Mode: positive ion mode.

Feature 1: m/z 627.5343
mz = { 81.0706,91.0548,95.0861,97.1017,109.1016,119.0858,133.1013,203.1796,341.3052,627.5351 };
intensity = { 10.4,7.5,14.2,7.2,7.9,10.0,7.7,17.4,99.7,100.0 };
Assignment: Main product ions: 341.3052 C21H41O3+, 203.1796 C15H23+. Ion formula probably C41H71O4+. RT 17.2 min.

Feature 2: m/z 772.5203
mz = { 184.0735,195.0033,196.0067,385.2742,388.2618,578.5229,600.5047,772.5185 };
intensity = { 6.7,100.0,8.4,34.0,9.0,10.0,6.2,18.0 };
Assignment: Ion formula probably C40H77NaO10P+. RT 17.3 min.

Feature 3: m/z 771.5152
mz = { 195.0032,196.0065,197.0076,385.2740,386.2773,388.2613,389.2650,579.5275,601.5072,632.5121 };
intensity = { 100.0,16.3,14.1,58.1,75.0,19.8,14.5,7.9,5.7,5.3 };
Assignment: Ion formula probably C40H77NaO10P+. RT 17.3 min.

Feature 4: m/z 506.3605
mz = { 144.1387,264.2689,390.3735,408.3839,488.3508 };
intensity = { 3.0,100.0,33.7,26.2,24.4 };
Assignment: Losses from the precursor: H2O to 488.3508, H3PO4 to 408.3839. Fragments: 488.3508 C26H51NO5P+, 408.3839 C26H50NO2+, 264.2689 C18H34N+. Probably CerP 26:1;O2, C26H52NO6P, as [M+H]+. RT 17.3 min.

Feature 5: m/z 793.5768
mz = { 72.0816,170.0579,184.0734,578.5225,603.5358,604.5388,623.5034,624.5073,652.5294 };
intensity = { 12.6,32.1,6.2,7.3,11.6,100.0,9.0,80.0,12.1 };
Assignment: Ion formula probably C42H83NO10P+. The selected precursor is its M+1 isotope peak. RT 17.3 min.

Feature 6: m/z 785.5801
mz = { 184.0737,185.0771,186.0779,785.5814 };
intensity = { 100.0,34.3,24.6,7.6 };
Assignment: A weak lead: PE 38:4, C43H78NO8P, [M+NH4]+. This ion alone may not settle the call. RT 17.3 min.

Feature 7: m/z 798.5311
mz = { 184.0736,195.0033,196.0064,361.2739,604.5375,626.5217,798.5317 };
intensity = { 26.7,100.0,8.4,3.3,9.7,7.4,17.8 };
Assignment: Ion formula probably C43H77NO10P+. A better scan would help confirm this. Much of the strong signal is not assigned to this ion. RT 17.3 min.

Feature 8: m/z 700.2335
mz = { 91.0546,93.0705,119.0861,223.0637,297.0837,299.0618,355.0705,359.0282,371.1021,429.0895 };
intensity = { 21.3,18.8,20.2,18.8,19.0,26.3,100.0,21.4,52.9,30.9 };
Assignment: Reads as siloxane background ion. A better scan would help confirm this. RT 17.4 min.

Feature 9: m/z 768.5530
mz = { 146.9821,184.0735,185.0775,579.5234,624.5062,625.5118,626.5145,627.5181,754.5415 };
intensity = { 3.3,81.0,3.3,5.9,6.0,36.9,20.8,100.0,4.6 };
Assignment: The ion is C43H79NO8P+. RT 17.4 min.

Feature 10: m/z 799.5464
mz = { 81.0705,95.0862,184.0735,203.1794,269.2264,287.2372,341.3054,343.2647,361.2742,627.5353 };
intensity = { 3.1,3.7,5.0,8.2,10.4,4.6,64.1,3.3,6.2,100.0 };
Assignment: Ion formula probably C44H80O10P+. RT 17.4 min.

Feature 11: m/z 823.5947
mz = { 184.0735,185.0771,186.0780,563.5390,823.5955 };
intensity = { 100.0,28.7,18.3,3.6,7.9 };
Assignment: Probably PC 38:6, C46H80NO8P, as [M+NH4]+. RT 17.6 min.

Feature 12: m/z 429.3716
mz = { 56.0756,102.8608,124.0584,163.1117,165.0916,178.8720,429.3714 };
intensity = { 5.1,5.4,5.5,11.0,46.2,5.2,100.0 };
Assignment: Low-mass fragments fit 165.0916 C10H13O2+, 163.1117 C11H15O+. Formula candidates: C29H49O2+ (score 0.32, explains 52%). RT 17.7 min.

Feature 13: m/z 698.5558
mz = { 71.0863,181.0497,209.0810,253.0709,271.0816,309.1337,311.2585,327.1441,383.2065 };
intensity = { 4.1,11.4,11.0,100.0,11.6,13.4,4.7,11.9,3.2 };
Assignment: C40H76NO8+; most likely C40H72O8 as [M+NH4]+. No structure assigned. RT 17.7 min.

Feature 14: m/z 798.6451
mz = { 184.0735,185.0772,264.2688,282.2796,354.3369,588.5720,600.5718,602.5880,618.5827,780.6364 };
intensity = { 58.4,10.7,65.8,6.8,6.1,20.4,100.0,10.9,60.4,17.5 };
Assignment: Losses from the precursor: H2O to 780.6364, C6H12O6 to 618.5827. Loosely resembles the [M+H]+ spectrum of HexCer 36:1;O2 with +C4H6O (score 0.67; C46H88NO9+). RT 17.7 min.

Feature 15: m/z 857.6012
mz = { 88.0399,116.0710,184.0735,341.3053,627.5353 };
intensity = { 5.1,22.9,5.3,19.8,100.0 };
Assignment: Low-mass fragments fit 116.0710 C5H10NO2+, 88.0399 C3H6NO2+. RT 17.7 min.

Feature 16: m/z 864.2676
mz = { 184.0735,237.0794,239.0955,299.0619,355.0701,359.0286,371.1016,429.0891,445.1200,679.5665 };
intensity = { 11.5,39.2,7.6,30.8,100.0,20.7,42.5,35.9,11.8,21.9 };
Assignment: Reads as siloxane background ion. RT 17.7 min.

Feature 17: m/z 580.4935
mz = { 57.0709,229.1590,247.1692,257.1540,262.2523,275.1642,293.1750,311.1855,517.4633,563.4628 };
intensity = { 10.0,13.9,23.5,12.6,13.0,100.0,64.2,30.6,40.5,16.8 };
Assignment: C35H66NO5+; most likely C35H62O5 as [M+NH4]+. No structure assigned. RT 17.7 min.

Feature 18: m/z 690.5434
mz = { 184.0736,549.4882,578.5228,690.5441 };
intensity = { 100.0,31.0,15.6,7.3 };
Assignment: Probably PC O-30:1, C38H76NO7P, as [M+H]+. RT 17.7 min.

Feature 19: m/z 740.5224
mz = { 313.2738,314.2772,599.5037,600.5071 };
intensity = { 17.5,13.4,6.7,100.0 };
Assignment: The ion is C41H75NO8P+. RT 17.7 min.

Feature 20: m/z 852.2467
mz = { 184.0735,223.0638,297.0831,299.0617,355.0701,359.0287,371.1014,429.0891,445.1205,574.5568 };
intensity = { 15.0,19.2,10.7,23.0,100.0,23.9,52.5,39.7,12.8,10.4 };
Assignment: Reads as siloxane background ion. RT 17.8 min.

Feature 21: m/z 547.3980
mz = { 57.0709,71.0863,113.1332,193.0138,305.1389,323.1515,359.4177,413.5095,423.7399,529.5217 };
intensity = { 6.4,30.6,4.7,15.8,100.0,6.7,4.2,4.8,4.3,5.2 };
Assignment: Low-mass fragments fit 71.0863 C5H11+. Formula candidates: C33H55O6+ (score 0.30, explains 44%). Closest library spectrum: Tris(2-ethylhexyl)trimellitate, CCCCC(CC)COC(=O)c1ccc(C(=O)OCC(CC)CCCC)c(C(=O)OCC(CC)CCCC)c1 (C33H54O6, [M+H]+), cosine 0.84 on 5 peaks; too weak to name it. RT 17.8 min.

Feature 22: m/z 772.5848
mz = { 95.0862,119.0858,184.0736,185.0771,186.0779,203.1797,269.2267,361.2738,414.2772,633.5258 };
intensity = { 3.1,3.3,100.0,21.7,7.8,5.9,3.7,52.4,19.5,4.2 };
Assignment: Assigned ions: 414.2772 C22H41NO4P+, 361.2738 C23H37O3+, 203.1797 C15H23+. Ion formula probably C43H83NO8P+. RT 17.8 min.

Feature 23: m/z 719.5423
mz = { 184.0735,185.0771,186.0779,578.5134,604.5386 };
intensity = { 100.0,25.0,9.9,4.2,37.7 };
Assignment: The ion is C39H77NO8P+. The selected precursor is its M+1 isotope peak. RT 17.8 min.

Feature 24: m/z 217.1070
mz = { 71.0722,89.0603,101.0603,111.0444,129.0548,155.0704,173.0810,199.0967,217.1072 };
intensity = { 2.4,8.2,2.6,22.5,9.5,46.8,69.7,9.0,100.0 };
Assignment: Losses from the precursor: H2O to 199.0967. Fragment formulas: 199.0967 C10H15O4+, 173.0810 C8H13O4+, 155.0704 C8H11O3+, 129.0548 C6H9O3+, 111.0444 C6H7O2+, 89.0603 C4H9O2+. [M+H]+ of C10H16O5; best candidate, uncertain: Lactone G (AA-DEG), O=C1CCCCC(=O)OCCOCCO1. RT 17.8 min.
Chance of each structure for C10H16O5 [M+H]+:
- Lactone G (AA-DEG), O=C1CCCCC(=O)OCCOCCO1, p=61%
- none of these, p=39%

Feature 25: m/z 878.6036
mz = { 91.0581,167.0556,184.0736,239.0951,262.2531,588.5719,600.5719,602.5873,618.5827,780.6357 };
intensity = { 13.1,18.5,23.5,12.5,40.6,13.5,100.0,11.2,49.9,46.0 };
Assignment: Assigned ions: 780.6357 C46H86NO8+, 618.5827 C40H76NO3+, 600.5719 C40H74NO2+, 262.2531 C18H32N+. A weak lead: SHexCer 40:2;O3, C46H87NO12S, [M+H]+. RT 17.8 min.

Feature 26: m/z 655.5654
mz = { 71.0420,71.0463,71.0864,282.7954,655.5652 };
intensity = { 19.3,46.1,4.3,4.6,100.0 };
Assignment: Ion formula probably C43H75O4+. A better scan would help confirm this. RT 17.8 min.

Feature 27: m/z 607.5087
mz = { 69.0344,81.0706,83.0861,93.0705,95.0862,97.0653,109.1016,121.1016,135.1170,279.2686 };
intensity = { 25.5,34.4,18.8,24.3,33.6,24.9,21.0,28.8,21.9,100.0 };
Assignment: Fragment formulas: 279.2686 C19H35O+, 95.0862 C7H11+, 81.0706 C6H9+. Ion formula probably C41H67O3+. RT 17.9 min.

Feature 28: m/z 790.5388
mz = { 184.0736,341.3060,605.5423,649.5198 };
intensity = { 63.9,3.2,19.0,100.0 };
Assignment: Losses from the precursor: C2H8NO4P to 649.5198. Ion formula probably C45H77NO8P+. RT 17.9 min.

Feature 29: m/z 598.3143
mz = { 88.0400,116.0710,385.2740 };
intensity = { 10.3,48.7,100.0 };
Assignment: Low-mass fragments fit 116.0710 C5H10NO2+, 88.0400 C3H6NO2+. Formula candidates: C30H49NO9P+ (score 0.60, explains 95%). The first would be C30H48NO9P as [M+H]+. RT 17.9 min.

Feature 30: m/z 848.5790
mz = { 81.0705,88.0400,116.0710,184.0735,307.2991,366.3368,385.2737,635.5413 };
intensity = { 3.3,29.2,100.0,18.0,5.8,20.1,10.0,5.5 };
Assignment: Low-mass fragments fit 116.0710 C5H10NO2+, 88.0400 C3H6NO2+. RT 17.9 min.

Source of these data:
Sample origin: Mus musculus
Mass spectrometer: Q Exactive
Preparation in this study: Mouse whole brain chloroform lipid extract diluted 3x; reverse phase LC, Q Exactive, positive electrospray, MS/MS with inclusion list at several collision energies.
This injection: material: whole brain; extract: chloroform lipid extract, 3x diluted; genotype: wild type
Title: MetaboLights MTBLS378 - GNPS FDR-controlled metabolite annotation for high-resolution imaging mass spectrometry imaging MS (LC-MS assay)
MassIVE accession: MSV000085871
